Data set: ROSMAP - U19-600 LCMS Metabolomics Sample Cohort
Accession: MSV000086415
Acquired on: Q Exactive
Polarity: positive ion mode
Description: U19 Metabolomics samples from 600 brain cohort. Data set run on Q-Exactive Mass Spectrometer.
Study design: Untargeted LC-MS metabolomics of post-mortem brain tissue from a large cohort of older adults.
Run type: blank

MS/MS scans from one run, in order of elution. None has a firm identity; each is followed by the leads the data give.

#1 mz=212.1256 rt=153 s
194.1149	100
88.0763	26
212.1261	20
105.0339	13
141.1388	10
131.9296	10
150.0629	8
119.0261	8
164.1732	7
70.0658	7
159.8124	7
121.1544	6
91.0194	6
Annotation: Formula candidates: C9H19NNaO3+, score 0.18. Losses from the precursor: H2O to 194.1149. Fragments with one fitting formula: 88.0763 C4H10NO+, 70.0658 C4H8N+.

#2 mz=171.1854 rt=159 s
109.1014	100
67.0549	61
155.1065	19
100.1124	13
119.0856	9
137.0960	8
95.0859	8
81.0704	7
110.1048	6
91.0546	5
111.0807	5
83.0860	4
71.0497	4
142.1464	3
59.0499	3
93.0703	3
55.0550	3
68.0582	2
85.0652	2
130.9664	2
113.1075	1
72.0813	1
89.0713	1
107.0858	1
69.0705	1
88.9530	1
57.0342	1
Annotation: Best ion formula, uncertain: C10H23N2+. Much of the strong signal is not assigned to this ion.

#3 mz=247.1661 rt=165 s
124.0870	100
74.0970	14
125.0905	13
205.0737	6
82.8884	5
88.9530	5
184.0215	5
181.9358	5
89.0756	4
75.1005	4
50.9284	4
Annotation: Best ion formula, uncertain: C12H19N6+.
Assigned peaks: 74.0970 C4H12N+; 124.0870 C6H10N3+

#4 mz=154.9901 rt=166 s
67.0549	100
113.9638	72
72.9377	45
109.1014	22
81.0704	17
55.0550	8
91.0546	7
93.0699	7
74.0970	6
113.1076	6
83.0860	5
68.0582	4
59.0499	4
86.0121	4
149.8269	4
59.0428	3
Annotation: Likely iron adduct ion: FeC4H7N2O+.

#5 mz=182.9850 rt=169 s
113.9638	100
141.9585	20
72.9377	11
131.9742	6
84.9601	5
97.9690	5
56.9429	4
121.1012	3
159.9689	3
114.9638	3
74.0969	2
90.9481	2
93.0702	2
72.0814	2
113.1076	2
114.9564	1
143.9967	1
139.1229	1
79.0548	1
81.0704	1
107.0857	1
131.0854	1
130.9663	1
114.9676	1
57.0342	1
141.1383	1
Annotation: Reads as inorganic or metal-containing ion.

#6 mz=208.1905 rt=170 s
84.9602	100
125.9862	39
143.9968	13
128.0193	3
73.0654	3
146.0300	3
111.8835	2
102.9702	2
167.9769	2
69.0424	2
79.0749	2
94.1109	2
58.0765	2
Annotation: Best ion formula, uncertain: C10H26NO3+. This ion alone may not settle the call. Much of the strong signal is not assigned to this ion.

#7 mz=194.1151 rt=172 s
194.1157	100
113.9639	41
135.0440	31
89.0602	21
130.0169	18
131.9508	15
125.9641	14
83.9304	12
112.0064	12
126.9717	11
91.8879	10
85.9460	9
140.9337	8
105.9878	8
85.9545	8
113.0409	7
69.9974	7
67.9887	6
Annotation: Reads as inorganic or metal-containing ion. A better scan would help confirm this.

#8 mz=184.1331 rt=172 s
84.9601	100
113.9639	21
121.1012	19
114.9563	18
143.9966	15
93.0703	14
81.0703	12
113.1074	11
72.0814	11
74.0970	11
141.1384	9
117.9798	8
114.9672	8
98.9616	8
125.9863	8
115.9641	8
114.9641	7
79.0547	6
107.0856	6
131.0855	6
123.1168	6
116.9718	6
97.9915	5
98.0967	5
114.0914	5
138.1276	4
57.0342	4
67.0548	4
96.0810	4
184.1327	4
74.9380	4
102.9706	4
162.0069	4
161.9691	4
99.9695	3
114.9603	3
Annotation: Ion C10H18NO2+, likely [M+NH4]+ of C10H14O2; structure open. Much of the strong signal is not assigned to this ion.

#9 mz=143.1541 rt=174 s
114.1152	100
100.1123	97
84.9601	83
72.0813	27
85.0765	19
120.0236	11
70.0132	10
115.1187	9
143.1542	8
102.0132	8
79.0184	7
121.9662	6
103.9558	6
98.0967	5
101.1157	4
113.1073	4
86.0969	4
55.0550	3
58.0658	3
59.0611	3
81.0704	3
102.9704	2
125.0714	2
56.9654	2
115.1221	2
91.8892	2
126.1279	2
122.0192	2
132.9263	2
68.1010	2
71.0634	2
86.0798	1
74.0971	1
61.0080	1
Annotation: Ion C8H19N2+, likely [M+H]+ of C8H18N2; structure open.
Assigned peaks: 72.0813 C4H10N+ (C4H9N lost); 85.0765 C4H9N2+ (C4H10 lost); 98.0967 C6H12N+ (C2H7N lost); 100.1123 C6H14N+ (C2H5N lost); 143.1542 C8H19N2+ (precursor)

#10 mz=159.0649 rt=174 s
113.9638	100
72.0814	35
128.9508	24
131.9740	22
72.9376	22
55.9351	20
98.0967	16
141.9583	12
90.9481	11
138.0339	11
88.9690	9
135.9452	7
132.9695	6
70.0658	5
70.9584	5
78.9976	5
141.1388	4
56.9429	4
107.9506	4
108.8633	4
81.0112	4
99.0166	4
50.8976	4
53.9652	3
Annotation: Best ion formula, uncertain: C7H11O4+. Possibly formed in the source. Much of the strong signal is not assigned to this ion.

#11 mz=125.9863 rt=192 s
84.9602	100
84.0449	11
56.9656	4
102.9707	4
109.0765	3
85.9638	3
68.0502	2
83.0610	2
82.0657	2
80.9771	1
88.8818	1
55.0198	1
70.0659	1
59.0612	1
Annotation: Likely calcium adduct ion: CaC3H4NO2+.

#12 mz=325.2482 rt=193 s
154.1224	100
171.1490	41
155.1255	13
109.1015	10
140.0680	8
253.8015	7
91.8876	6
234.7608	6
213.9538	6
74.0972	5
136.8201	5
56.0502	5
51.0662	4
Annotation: Ion C18H33N2O3+, likely [M+H]+ of C18H32N2O3; structure open.
Assigned peaks: 56.0502 C3H6N+; 74.0972 C4H12N+; 109.1015 C8H13+; 154.1224 C9H16NO+; 171.1490 C9H19N2O+

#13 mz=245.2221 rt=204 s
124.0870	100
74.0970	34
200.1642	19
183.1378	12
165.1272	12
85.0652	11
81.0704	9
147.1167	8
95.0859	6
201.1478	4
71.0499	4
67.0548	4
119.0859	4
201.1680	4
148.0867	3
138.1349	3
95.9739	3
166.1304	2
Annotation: Losses from the precursor: C2H7N to 200.1642. Fragments with one fitting formula: 85.0652 C5H9O+, 74.0970 C4H12N+.

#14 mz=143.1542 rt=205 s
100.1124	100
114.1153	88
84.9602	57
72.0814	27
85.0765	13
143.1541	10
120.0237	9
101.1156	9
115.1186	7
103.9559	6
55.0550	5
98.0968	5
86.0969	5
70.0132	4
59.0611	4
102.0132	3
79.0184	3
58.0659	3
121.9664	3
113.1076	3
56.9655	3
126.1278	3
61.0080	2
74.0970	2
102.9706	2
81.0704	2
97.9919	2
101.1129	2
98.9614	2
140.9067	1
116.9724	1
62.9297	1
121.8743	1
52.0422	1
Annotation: Ion C8H19N2+, likely [M+H]+ of C8H18N2; structure open.
Assigned peaks: 55.0550 C4H7+ (C4H12N2 lost); 72.0814 C4H10N+ (C4H9N lost); 85.0765 C4H9N2+ (C4H10 lost); 86.0969 C5H12N+ (C3H7N lost); 98.0968 C6H12N+ (C2H7N lost); 100.1124 C6H14N+ (C2H5N lost); 143.1541 C8H19N2+ (precursor)

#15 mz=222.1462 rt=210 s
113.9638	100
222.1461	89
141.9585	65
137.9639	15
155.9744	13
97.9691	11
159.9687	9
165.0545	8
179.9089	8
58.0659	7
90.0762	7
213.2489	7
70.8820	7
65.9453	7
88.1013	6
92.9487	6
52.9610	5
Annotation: Reads as inorganic or metal-containing ion. A better scan would help confirm this.
